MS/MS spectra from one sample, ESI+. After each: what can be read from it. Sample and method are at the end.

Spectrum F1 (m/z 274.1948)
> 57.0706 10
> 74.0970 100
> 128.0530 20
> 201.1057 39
Tentative formulas, best first: C13H28N3OS+, score 0.77. If right, neutral C13H27N3OS, [M+H]+. Under C13H28N3OS+: fragments: 201.1057 C9H17N2OS+, 128.0530 C6H10NS+, 74.0970 C4H12N+, 57.0706 C4H9+. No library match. Eluted at 239 s.

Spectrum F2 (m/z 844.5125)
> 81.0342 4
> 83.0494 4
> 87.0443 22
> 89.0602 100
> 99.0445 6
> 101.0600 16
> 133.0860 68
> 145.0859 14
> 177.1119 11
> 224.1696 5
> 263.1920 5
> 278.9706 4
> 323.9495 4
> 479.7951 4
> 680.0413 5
Best ion formula, uncertain: C36H78NO20+. Eluted at 240 s.
Peak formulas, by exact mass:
m/z 177.1119 C8H17O4+
m/z 145.0859 C7H13O3+
m/z 133.0860 C6H13O3+
m/z 101.0600 C5H9O2+
m/z 99.0445 C5H7O2+
m/z 89.0602 C4H9O2+
m/z 87.0443 C4H7O2+
m/z 83.0494 C5H7O+
m/z 81.0342 C5H5O+

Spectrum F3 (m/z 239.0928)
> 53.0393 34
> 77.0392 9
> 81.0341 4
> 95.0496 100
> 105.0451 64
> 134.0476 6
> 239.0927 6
C13H11N4O+; most likely C13H10N4O as [M+H]+. No structure assigned. Eluted at 244 s.
Peak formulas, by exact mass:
m/z 239.0927 C13H11N4O+ precursor
m/z 105.0451 C6H5N2+
m/z 95.0496 C6H7O+
m/z 81.0341 C5H5O+
m/z 77.0392 C6H5+
m/z 53.0393 C4H5+

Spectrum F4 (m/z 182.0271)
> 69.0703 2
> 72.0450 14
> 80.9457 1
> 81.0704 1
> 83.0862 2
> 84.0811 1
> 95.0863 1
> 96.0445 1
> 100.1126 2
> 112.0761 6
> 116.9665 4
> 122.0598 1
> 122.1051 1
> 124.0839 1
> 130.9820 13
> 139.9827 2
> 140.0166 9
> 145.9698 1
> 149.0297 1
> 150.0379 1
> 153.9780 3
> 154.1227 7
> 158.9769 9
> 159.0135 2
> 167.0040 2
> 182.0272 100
Mass differences fit C2H2O to 140.0166. Small ions: 96.0445 C5H6NO+. Formula: undetermined. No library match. Eluted at 244 s.

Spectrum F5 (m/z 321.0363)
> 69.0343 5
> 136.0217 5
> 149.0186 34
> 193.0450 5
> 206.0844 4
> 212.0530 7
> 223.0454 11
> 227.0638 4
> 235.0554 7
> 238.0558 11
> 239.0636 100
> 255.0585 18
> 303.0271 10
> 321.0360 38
C14H13N2O3S2+; most likely C14H12N2O3S2 as [M+H]+. No structure assigned. Class: Benzothiazoles. Eluted at 252 s.
Possible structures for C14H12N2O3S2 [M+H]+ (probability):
Cc1ccc2nc(-c3ccc(N)cc3)sc2c1S(=O)(=O)O, p=0.30
Cc1cc(S(=O)(=O)O)c2nc(-c3ccc(N)cc3)sc2c1, p=0.06
something else, p=0.64
Peak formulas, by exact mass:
m/z 321.0360 C14H13N2O3S2+ precursor
m/z 303.0271 C14H11N2O2S2+
m/z 255.0585 C14H11N2OS+
m/z 239.0636 C14H11N2S+
m/z 238.0558 C14H10N2S+•
m/z 227.0638 C13H11N2S+
m/z 223.0454 C14H9NS+•
m/z 212.0530 C13H10NS+
m/z 136.0217 C7H6NS+
m/z 69.0343 C4H5O+

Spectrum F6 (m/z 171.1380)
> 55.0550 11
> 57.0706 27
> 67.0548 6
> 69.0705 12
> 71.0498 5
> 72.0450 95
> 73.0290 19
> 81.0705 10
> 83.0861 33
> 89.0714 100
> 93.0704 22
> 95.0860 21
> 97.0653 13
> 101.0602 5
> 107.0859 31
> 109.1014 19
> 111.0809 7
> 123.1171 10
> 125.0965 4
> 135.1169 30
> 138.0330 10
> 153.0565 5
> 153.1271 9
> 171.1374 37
C10H19O2+; most likely C10H18O2 as [M+H]+. No structure assigned. Eluted at 252 s.
Possible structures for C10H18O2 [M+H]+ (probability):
3-hexenyl butyrate, CCC=CCCOC(=O)CCC, p=0.23
delta-Decalactone, CCCCCC1CCCC(=O)O1, p=0.10
Citronellic acid, CC(C)=CCCC(C)CC(=O)O, p=0.06
3Z-Hexenyl isobutyrate, CCC=CCCOC(=O)C(C)C, p=0.04
something else, p=0.57
Peak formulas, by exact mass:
m/z 171.1374 C10H19O2+ precursor
m/z 153.1271 C10H17O+
m/z 135.1169 C10H15+
m/z 125.0965 C8H13O+
m/z 123.1171 C9H15+
m/z 111.0809 C7H11O+
m/z 109.1014 C8H13+
m/z 107.0859 C8H11+
m/z 101.0602 C5H9O2+
m/z 97.0653 C6H9O+
m/z 95.0860 C7H11+
m/z 93.0704 C7H9+
m/z 83.0861 C6H11+
m/z 81.0705 C6H9+
m/z 73.0290 C3H5O2+
m/z 71.0498 C4H7O+
m/z 69.0705 C5H9+
m/z 67.0548 C5H7+
m/z 57.0706 C4H9+
m/z 55.0550 C4H7+

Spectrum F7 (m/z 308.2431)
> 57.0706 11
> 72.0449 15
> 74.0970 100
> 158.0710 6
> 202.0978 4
Small ions: 74.0970 C4H12N+, 72.0449 C3H6NO+. Tentative formulas, best first: C15H34NO5+, score 0.80. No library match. Eluted at 253 s.

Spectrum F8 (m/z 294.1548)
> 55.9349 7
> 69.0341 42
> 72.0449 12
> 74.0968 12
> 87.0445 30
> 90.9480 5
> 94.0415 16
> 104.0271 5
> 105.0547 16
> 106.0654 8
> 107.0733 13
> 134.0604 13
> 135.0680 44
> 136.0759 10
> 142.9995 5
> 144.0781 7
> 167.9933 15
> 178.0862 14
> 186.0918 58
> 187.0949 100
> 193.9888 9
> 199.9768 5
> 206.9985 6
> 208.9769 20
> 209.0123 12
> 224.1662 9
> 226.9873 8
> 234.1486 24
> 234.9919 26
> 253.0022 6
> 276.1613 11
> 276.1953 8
Best ion formula, uncertain: C12H24NO7+. Another ion of the same compound would help confirm this. Eluted at 254 s.

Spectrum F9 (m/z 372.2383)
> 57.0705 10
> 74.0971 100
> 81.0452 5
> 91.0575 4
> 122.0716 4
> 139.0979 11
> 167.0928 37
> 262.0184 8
Small ions: 167.0928 C7H11N4O+, 139.0979 C6H11N4+, 81.0452 C4H5N2+, 74.0971 C4H12N+, 57.0705 C4H9+. Formula: undetermined. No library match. Eluted at 254 s.

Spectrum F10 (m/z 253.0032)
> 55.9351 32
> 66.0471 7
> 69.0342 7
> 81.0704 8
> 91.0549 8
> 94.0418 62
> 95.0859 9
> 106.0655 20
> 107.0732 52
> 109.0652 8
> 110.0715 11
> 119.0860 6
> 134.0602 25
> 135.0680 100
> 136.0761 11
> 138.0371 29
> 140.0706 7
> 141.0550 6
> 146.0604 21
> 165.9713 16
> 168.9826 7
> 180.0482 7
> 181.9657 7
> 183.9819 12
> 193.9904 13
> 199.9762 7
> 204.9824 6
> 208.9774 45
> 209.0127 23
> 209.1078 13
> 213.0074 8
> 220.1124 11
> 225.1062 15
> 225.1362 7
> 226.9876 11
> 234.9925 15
Mass differences fit H2O to 234.9925. Formula: undetermined. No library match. Eluted at 255 s.

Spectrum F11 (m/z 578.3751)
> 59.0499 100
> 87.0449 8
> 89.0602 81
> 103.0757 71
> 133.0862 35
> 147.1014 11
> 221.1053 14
[M+NH4]+ of C25H52O13, probably COCCOCCOCCOCCOCCOCCOCCOCCOCCOCCOCCOCCO. Class: Organooxygen compounds. Eluted at 256 s.
Possible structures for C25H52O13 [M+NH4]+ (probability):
COCCOCCOCCOCCOCCOCCOCCOCCOCCOCCOCCOCCO, p=0.72
something else, p=0.28
Peak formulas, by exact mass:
m/z 221.1053 C12H15NO3+•
m/z 147.1014 C7H15O3+ (*CCOCCOCCOC)
m/z 133.0862 C6H13O3+
m/z 103.0757 C5H11O2+ (*CCOCCOC)
m/z 89.0602 C4H9O2+
m/z 87.0449 C4H7O2+
m/z 59.0499 C3H7O+

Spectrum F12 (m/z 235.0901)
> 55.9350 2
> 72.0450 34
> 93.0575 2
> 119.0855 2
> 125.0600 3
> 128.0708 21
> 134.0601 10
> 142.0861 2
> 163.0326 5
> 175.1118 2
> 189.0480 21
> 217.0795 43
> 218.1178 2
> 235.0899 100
Mass differences fit H2O to 217.0795, C2H6O to 189.0480. Small ions: 134.0601 C8H8NO+, 72.0450 C3H6NO+. Formula: undetermined. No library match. Eluted at 256 s.

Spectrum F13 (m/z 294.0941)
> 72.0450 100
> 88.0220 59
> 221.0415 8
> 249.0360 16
Mass differences fit C2H7N to 249.0360. Small ions: 72.0450 C3H6NO+. Tentative formulas, best first: C10H20N3O3S2+, score 0.08. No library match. Eluted at 257 s.

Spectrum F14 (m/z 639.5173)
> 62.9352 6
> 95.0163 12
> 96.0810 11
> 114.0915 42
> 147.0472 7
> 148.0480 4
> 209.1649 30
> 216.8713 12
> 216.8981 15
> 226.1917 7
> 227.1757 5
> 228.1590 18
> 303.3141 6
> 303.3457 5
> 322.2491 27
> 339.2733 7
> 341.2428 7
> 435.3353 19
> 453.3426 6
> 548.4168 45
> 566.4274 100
Small ions: 114.0915 C6H12NO+, 96.0810 C6H10N+. Formula: undetermined. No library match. Eluted at 258 s.

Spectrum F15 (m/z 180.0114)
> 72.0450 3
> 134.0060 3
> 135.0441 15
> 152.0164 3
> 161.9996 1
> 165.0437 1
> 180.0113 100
The ion is C8H6NO2S+. A better scan would help confirm this. Eluted at 262 s.

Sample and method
MS platform: Q Exactive HF
Preparation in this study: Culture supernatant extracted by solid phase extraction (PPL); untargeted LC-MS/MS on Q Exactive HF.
Material: culture supernatant
Extract: solid phase extraction (PPL)
Project: Iron Oxidizing Bacteria Exo-Metabolomics
